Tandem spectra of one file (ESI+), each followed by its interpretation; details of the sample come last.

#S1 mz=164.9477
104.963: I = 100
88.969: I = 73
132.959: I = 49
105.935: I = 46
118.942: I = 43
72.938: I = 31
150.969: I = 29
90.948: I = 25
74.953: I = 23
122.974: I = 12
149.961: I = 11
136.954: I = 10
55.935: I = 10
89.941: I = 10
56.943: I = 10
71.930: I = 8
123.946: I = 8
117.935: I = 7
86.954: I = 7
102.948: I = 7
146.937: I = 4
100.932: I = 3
Likely iron adduct ion: FeC2H5O5+. Retention 0.9 min. Collision energy 30.

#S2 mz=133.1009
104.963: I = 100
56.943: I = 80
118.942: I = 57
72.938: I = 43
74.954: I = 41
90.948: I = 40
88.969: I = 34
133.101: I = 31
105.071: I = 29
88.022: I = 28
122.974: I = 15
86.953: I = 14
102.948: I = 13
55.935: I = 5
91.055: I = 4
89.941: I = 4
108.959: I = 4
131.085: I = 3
Reads as inorganic or metal-containing ion. Retention 0.9 min. Collision energy 30.

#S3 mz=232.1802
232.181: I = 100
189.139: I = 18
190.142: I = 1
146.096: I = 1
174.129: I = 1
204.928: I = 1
Fragment formulas: 189.139 C12H17N2+, 174.129 C12H16N+. Best ion formula, uncertain: C14H22N3+. Retention 1.0 min. Collision energy 30.

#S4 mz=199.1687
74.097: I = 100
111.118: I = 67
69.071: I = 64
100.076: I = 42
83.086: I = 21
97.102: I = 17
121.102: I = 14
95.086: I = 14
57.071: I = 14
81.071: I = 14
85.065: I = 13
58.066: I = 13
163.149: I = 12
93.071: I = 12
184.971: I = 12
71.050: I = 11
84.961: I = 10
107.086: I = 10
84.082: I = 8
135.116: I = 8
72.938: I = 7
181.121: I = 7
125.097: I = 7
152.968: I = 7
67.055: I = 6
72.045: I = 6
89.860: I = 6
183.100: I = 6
Neutral losses: 2 H2O to 163.149. C12H23O2+; most likely C12H22O2 as [M+H]+. No structure assigned. Retention 1.0 min. Collision energy 30.

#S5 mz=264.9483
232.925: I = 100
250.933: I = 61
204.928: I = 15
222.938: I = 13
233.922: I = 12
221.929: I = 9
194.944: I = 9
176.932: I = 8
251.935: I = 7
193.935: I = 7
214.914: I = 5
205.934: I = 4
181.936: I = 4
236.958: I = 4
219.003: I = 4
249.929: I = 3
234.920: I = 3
Reads as inorganic or metal-containing ion. Retention 1.0 min. Collision energy 30.

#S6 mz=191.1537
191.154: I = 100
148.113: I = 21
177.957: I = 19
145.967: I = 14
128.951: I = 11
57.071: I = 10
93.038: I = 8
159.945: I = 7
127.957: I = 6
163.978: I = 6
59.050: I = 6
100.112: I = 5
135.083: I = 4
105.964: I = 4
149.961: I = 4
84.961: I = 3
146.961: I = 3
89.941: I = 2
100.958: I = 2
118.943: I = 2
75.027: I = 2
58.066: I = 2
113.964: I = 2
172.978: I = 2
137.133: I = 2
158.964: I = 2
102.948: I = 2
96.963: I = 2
By mass alone: 148.113 C10H14N+, 137.133 C10H17+, 100.112 C6H14N+, 57.071 C4H9+. Retention 1.0 min. Collision energy 30.

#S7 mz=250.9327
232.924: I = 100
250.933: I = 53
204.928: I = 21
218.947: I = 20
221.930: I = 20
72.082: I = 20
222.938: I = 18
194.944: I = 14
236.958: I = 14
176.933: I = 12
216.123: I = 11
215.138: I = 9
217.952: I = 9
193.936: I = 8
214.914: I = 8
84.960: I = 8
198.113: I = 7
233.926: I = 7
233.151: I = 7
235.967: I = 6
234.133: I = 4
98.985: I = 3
Neutral losses: H2O to 232.924, CO to 222.938, CH2O2 to 204.928, C2H2O3 to 176.933. Main product ions: 222.938 C7H5Cl2O2S+, 204.928 C7H3Cl2OS+, 194.944 C6H5Cl2OS+. Best ion formula, uncertain: C8H5Cl2O3S+. Retention 1.0 min. Collision energy 30.

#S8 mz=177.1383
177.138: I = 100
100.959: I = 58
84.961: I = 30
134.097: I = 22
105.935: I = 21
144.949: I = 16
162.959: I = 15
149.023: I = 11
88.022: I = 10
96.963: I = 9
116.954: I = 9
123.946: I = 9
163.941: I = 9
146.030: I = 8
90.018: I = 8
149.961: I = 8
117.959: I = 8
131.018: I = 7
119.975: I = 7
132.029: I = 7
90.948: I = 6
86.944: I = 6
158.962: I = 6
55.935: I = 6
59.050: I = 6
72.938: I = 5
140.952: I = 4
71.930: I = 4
Best ion formula, uncertain: C11H17N2+. This spectrum alone may not be enough to confirm it. Much of the strong signal is not assigned to this ion. The spectrum may be mixed. Retention 1.0 min. Collision energy 30.

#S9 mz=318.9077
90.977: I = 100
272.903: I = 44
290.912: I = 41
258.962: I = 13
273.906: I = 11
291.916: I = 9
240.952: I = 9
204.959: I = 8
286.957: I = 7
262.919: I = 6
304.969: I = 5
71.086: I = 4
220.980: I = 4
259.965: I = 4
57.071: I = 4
Reads as inorganic or metal-containing ion. Retention 1.0 min. Collision energy 30.

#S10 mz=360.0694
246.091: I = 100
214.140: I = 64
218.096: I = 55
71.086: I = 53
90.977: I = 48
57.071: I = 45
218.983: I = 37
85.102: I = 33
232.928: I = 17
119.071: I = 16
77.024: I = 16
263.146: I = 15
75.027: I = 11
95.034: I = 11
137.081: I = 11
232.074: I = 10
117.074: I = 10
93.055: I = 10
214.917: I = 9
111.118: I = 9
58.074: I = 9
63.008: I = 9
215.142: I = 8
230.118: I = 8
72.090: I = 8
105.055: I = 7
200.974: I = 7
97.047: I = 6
By mass alone: 137.081 C5H13O4+, 119.071 C5H11O3+, 93.055 C3H9O3+, 85.102 C6H13+, 77.024 C2H5O3+. Retention 1.0 min. Collision energy 30.

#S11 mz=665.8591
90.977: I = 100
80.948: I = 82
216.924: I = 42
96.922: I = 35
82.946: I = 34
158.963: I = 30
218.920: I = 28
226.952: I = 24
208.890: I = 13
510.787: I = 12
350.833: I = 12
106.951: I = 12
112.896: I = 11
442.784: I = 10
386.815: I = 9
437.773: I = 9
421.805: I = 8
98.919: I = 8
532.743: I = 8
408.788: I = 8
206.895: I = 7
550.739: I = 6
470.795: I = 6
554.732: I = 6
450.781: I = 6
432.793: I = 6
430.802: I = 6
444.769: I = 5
Reads as inorganic or metal-containing ion. Retention 1.1 min. Collision energy 30.

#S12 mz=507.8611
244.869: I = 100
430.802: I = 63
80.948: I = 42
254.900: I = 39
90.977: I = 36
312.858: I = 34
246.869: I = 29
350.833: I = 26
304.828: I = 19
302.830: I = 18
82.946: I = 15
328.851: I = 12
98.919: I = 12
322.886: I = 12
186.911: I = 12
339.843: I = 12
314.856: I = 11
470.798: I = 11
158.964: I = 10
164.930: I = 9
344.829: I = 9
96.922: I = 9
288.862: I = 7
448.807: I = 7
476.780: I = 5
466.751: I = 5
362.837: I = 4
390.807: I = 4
Reads as inorganic or metal-containing ion. Retention 1.1 min. Collision energy 30.

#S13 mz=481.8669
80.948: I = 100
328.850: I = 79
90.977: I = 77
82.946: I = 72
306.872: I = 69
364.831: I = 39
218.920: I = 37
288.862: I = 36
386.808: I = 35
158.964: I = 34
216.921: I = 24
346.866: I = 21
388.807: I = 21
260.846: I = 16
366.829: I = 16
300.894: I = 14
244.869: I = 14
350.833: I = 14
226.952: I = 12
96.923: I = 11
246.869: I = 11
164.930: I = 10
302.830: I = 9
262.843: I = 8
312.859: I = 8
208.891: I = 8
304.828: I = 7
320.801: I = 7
Reads as inorganic or metal-containing ion. Retention 1.1 min. Collision energy 30.

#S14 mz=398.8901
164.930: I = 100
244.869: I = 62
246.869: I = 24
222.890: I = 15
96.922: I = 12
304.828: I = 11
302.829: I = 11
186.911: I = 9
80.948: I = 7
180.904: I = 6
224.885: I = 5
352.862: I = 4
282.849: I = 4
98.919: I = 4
Reads as inorganic or metal-containing ion. Retention 1.1 min. Collision energy 30.

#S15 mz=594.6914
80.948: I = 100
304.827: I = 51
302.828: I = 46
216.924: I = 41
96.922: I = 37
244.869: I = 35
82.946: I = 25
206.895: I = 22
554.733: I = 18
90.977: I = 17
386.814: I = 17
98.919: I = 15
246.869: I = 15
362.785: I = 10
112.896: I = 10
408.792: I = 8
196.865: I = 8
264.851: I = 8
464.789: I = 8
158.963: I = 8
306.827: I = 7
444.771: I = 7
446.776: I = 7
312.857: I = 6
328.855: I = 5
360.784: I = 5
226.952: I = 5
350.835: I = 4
Reads as inorganic or metal-containing ion. Retention 1.1 min. Collision energy 30.

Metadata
Organism: Homo sapiens
Mass spectrometer: Agilent 6545 QTOF
Preparation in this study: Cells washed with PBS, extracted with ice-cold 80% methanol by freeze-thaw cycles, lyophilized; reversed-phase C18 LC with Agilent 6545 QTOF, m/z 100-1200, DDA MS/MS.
Extract: 80% methanol
Genotype: control (empty vector)
Strain: MDA-MB-231
Material: breast cancer cells
This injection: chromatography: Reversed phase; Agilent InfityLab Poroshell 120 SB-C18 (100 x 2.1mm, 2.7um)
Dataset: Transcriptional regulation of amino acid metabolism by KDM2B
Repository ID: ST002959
